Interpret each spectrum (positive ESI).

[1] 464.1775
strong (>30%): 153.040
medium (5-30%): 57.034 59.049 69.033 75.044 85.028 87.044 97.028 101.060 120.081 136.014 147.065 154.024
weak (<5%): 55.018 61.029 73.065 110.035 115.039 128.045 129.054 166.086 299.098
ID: By mass alone: 147.065 C6H11O4+, 120.081 C8H10N+, 101.060 C5H9O2+, 97.028 C5H5O2+, 87.044 C4H7O2+, 85.028 C4H5O2+, 75.044 C3H7O2+, 69.033 C4H5O+, 59.049 C3H7O+, 57.034 C3H5O+. Possible markers: 120.081 (phenylalanine immonium). No formula scored well. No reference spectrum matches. Energy setting: 27.5.

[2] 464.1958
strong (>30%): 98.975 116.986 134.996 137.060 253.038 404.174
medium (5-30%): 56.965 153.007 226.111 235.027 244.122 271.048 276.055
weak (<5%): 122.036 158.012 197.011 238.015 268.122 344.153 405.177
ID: Neutral losses: C2H4O2 to 404.174. By mass alone: 137.060 C8H9O2+. No formula scored well. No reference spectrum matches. Energy setting: 27.5.

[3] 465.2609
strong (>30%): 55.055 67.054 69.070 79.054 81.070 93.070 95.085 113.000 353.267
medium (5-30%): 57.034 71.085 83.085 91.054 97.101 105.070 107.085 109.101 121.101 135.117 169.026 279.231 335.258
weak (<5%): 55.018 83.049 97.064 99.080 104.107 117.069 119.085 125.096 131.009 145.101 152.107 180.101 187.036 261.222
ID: A weak lead: PA 19:1, C22H41O8P, [M+H]+. (p = 0.63). Energy setting: 27.5.
Assigned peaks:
55.055: C4H7+
57.034: C3H5O+
67.054: C5H7+
69.070: C5H9+
71.085: C5H11+
79.054: C6H7+
81.070: C6H9+
83.049: C5H7O+
83.085: C6H11+
91.054: C7H7+
93.070: C7H9+
95.085: C7H11+
97.064: C6H9O+
97.101: C7H13+
105.070: C8H9+
107.085: C8H11+
109.101: C8H13+
113.000: CH6O4P+
117.069: C9H9+
121.101: C9H13+
135.117: C10H15+
169.026: C4H10O5P+
261.222: C18H29O+
279.231: C18H31O2+
335.258: C21H35O3+
353.267: C21H37O4+

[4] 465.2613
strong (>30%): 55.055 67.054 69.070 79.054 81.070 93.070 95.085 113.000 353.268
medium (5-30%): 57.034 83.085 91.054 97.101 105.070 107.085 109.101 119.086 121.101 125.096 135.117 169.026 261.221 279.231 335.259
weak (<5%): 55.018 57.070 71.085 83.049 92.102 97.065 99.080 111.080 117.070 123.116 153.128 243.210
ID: A weak lead: PA 19:1, C22H41O8P, [M+H]+. (p = 0.63). Energy setting: 27.5.
Assigned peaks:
55.018: C3H3O+
55.055: C4H7+
57.034: C3H5O+
67.054: C5H7+
69.070: C5H9+
79.054: C6H7+
81.070: C6H9+
83.049: C5H7O+
83.085: C6H11+
91.054: C7H7+
93.070: C7H9+
95.085: C7H11+
97.065: C6H9O+
97.101: C7H13+
99.080: C6H11O+
105.070: C8H9+
107.085: C8H11+
109.101: C8H13+
113.000: CH6O4P+
119.086: C9H11+
121.101: C9H13+
125.096: C8H13O+
135.117: C10H15+
169.026: C4H10O5P+
261.221: C18H29O+
279.231: C18H31O2+
335.259: C21H35O3+
353.268: C21H37O4+

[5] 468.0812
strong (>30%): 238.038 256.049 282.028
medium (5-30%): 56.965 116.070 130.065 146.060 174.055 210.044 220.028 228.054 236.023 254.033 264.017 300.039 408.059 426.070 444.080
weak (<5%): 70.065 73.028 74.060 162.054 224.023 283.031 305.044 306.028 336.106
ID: Neutral losses: C2H2O to 426.070, C2H4O2 to 408.059. By mass alone: 130.065 C9H8N+, 116.070 C5H10NO2+. Possible markers: 130.065 (indole methylene). Formula candidates: C16H24NO11P2+ (94% of fragment height). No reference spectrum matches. Energy setting: 27.5.

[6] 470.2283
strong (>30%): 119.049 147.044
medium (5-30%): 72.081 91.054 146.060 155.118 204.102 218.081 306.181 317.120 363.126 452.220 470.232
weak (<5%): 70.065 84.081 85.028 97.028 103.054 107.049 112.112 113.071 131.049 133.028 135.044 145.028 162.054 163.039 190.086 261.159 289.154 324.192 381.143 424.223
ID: C25H32N3O6+; most likely C25H31N3O6 as [M+H]+. No structure assigned. (p = 0.82). Energy setting: 27.5.
Assigned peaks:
72.081: C4H10N+
84.081: C5H10N+
91.054: C7H7+
119.049: C8H7O+
131.049: C9H7O+
146.060: C9H8NO+
147.044: C9H7O2+
155.118: C8H15N2O+
162.054: C9H8NO2+
190.086: C11H12NO2+
204.102: C12H14NO2+
218.081: C12H12NO3+
306.181: C16H24N3O3+
470.232: C25H32N3O6+ (precursor)

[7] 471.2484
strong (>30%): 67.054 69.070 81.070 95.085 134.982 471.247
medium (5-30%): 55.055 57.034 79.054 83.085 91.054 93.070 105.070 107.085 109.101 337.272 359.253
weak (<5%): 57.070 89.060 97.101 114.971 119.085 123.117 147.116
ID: [M+Na]+ of C22H41O7P; a weak lead is CCCCCC=CCC=CCCCCCCCC(=O)OCC(O)COP(=O)(O)OC or something close to it. Class: Glycerophospholipids. (p = 0.57). Energy setting: 27.5.
Chance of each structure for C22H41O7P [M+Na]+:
CCCCCC=CCC=CCCCCCCCC(=O)OCC(O)COP(=O)(O)OC (57%)
CCCCCC=CCC=CCCCCCCCC(=O)OC(CO)COP(=O)(O)OC (in silico) (4%)
other (39%)
Assigned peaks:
55.055: C4H7+
57.034: C3H5O+
57.070: C4H9+
67.054: C5H7+
69.070: C5H9+
79.054: C6H7+
81.070: C6H9+
83.085: C6H11+
89.060: C4H9O2+
91.054: C7H7+
93.070: C7H9+
95.085: C7H11+
97.101: C7H13+
105.070: C8H9+
107.085: C8H11+
109.101: C8H13+
119.085: C9H11+
123.117: C9H15+
134.982: CH5NaO4P+
147.116: C11H15+
337.272: C21H37O3+
471.247: C22H41NaO7P+ (precursor)

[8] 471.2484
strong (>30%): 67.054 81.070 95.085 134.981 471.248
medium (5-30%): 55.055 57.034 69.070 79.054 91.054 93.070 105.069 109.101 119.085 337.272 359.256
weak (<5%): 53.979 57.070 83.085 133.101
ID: [M+Na]+ of C22H41O7P; a weak lead is CCCCCC=CCC=CCCCCCCCC(=O)OCC(O)COP(=O)(O)OC or something close to it. Class: Glycerophospholipids. (p = 0.57). Energy setting: 27.5.
Chance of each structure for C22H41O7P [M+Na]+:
CCCCCC=CCC=CCCCCCCCC(=O)OCC(O)COP(=O)(O)OC (57%)
CCCCCC=CCC=CCCCCCCCC(=O)OC(CO)COP(=O)(O)OC (in silico) (4%)
other (39%)
Assigned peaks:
55.055: C4H7+
57.034: C3H5O+
57.070: C4H9+
67.054: C5H7+
69.070: C5H9+
79.054: C6H7+
81.070: C6H9+
83.085: C6H11+
91.054: C7H7+
93.070: C7H9+
95.085: C7H11+
105.069: C8H9+
109.101: C8H13+
119.085: C9H11+
133.101: C10H13+
134.981: CH5NaO4P+
337.272: C21H37O3+
359.256: C21H36NaO3+
471.248: C22H41NaO7P+ (precursor)

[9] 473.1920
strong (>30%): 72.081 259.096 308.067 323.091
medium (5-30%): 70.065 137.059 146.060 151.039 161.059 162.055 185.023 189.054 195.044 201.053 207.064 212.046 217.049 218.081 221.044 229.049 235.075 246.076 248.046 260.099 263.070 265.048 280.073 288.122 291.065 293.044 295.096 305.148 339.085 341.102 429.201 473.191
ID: Neutral losses: CO2 to 429.201. Formula candidates: C24H29N2O8+ (95% of fragment height). If right, neutral C24H28N2O8, [M+H]+. Assuming C24H29N2O8+: main product ions: 429.201 C23H29N2O6+, 341.102 C19H17O6+, 339.085 C19H15O6+, 323.091 C19H15O5+, 305.148 C16H21N2O4+, 295.096 C18H15O4+, 288.122 C16H18NO4+, 265.048 C16H9O4+, 263.070 C17H11O3+, 259.096 C15H15O4+, 246.076 C13H12NO4+, 235.075 C16H11O2+, 229.049 C13H9O4+, 221.044 C11H9O5+, 218.081 C12H12NO3+, 217.049 C12H9O4+, 207.064 C11H11O4+, 201.053 C12H9O3+, 195.044 C13H7O2+, 189.054 C11H9O3+, 162.055 C9H8NO2+, 161.059 C10H9O2+, 151.039 C8H7O3+, 146.060 C9H8NO+, 137.059 C8H9O2+, 72.081 C4H10N+, 70.065 C4H8N+. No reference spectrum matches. Energy setting: 27.5.

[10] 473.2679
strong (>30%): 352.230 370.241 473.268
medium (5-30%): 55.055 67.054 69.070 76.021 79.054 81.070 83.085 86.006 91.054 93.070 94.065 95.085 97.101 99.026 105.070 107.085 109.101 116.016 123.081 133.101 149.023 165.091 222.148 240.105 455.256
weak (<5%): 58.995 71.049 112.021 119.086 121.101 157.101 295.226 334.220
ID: Best ion formula, uncertain: C23H41N2O6S+. (p = 0.69). Energy setting: 27.5.
Assigned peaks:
55.055: C4H7+
58.995: C2H3S+
67.054: C5H7+
69.070: C5H9+
71.049: C4H7O+
76.021: C2H6NS+
79.054: C6H7+
81.070: C6H9+
83.085: C6H11+
86.006: C3H4NS+
91.054: C7H7+
93.070: C7H9+
94.065: C6H8N+
95.085: C7H11+
97.101: C7H13+
99.026: C5H7S+
105.070: C8H9+
107.085: C8H11+
109.101: C8H13+
112.021: C5H6NS+
116.016: C4H6NOS+
119.086: C9H11+
121.101: C9H13+
123.081: C8H11O+
133.101: C10H13+
149.023: C8H5O3+
157.101: C12H13+
165.091: C10H13O2+
222.148: C13H20NO2+
240.105: C12H18NO2S+
295.226: C18H31O3+
334.220: C20H32NOS+
352.230: C20H34NO2S+
370.241: C20H36NO3S+
455.256: C23H39N2O5S+ loss of H2O
473.268: C23H41N2O6S+ (precursor)

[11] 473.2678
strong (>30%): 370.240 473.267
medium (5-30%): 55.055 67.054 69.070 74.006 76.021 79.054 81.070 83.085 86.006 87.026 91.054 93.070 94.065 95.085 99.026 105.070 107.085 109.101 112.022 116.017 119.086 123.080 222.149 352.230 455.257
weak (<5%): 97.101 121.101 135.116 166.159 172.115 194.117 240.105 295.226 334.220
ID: Best ion formula, uncertain: C23H41N2O6S+. (p = 0.69). Energy setting: 27.5.
Assigned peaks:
55.055: C4H7+
67.054: C5H7+
69.070: C5H9+
74.006: C2H4NS+
76.021: C2H6NS+
79.054: C6H7+
81.070: C6H9+
83.085: C6H11+
86.006: C3H4NS+
87.026: C4H7S+
91.054: C7H7+
93.070: C7H9+
94.065: C6H8N+
95.085: C7H11+
97.101: C7H13+
99.026: C5H7S+
105.070: C8H9+
107.085: C8H11+
109.101: C8H13+
112.022: C5H6NS+
116.017: C4H6NOS+
119.086: C9H11+
121.101: C9H13+
123.080: C8H11O+
135.116: C10H15+
166.159: C11H20N+
172.115: C9H18NS+
194.117: C11H16NO2+
222.149: C13H20NO2+
240.105: C12H18NO2S+
295.226: C18H31O3+
334.220: C20H32NOS+
352.230: C20H34NO2S+
370.240: C20H36NO3S+
455.257: C23H39N2O5S+ loss of H2O
473.267: C23H41N2O6S+ (precursor)

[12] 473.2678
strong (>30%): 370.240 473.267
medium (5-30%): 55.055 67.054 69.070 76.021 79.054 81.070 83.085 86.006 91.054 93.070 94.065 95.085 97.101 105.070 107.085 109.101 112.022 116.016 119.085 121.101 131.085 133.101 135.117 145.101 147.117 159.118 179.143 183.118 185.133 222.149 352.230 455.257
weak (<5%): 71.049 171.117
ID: Best ion formula, uncertain: C23H41N2O6S+. (p = 0.69). Energy setting: 27.5.
Assigned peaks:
55.055: C4H7+
67.054: C5H7+
69.070: C5H9+
71.049: C4H7O+
76.021: C2H6NS+
79.054: C6H7+
81.070: C6H9+
83.085: C6H11+
86.006: C3H4NS+
91.054: C7H7+
93.070: C7H9+
94.065: C6H8N+
95.085: C7H11+
97.101: C7H13+
105.070: C8H9+
107.085: C8H11+
109.101: C8H13+
112.022: C5H6NS+
116.016: C4H6NOS+
119.085: C9H11+
121.101: C9H13+
131.085: C10H11+
133.101: C10H13+
135.117: C10H15+
145.101: C11H13+
147.117: C11H15+
171.117: C13H15+
179.143: C12H19O+
185.133: C14H17+
222.149: C13H20NO2+
352.230: C20H34NO2S+
370.240: C20H36NO3S+
455.257: C23H39N2O5S+ loss of H2O
473.267: C23H41N2O6S+ (precursor)

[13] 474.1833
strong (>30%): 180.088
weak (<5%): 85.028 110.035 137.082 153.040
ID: No formula scored well. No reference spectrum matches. Energy setting: 27.5.

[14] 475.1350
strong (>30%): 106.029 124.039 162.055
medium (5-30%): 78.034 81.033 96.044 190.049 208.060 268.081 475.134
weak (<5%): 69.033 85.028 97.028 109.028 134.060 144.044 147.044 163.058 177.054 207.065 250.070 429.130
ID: Formula candidates: C22H23N2O10+ (97% of fragment height). If right, neutral C22H22N2O10, [M+H]+. Assuming C22H23N2O10+: assigned ions: 268.081 C12H14NO6+, 208.060 C10H10NO4+, 190.049 C10H8NO3+, 162.055 C9H8NO2+, 134.060 C8H8NO+, 124.039 C6H6NO2+, 109.028 C6H5O2+, 106.029 C6H4NO+, 96.044 C5H6NO+, 85.028 C4H5O2+, 81.033 C5H5O+, 78.034 C5H4N+, 69.033 C4H5O+. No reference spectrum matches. Energy setting: 27.5.

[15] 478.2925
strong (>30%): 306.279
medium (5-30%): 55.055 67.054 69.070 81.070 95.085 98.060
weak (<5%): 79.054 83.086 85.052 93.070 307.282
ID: Likely GP-NAE 18:2, CCCCCC=CCC=CCCCCCCCC(=O)NCCOP(=O)(O)OCC(O)CO or a close isomer (C23H44NO7P, [M+H]+). Class: Glycerophospholipids. (p = 0.74). Energy setting: 27.5.
Chance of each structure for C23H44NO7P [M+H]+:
GP-NAE 18:2, CCCCCC=CCC=CCCCCCCCC(=O)NCCOP(=O)(O)OCC(O)CO (74%)
other (26%)
Assigned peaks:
55.055: C4H7+
67.054: C5H7+
69.070: C5H9+
81.070: C6H9+
95.085: C7H11+
98.060: C5H8NO+
306.279: C20H36NO+

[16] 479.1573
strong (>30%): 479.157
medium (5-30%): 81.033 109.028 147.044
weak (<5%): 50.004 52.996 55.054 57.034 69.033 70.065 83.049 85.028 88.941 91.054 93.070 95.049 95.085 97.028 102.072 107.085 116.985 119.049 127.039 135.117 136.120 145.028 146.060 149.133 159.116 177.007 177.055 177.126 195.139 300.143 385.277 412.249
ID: By mass alone: 159.116 C12H15+, 135.117 C10H15+, 127.039 C6H7O3+, 109.028 C6H5O2+, 107.085 C8H11+, 97.028 C5H5O2+, 95.085 C7H11+, 95.049 C6H7O+, 93.070 C7H9+, 91.054 C7H7+, 85.028 C4H5O2+, 83.049 C5H7O+, 81.033 C5H5O+, 70.065 C4H8N+, 69.033 C4H5O+, 57.034 C3H5O+, 55.054 C4H7+. Possible markers: 91.054 (benzyl or tropylium). No formula scored well. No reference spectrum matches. Energy setting: 27.5.

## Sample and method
Species named by the depositors: Zea mays
Instrument: Q Exactive
Study: Reference metabolome of Zea mays, several tissues, redundant spectra removed
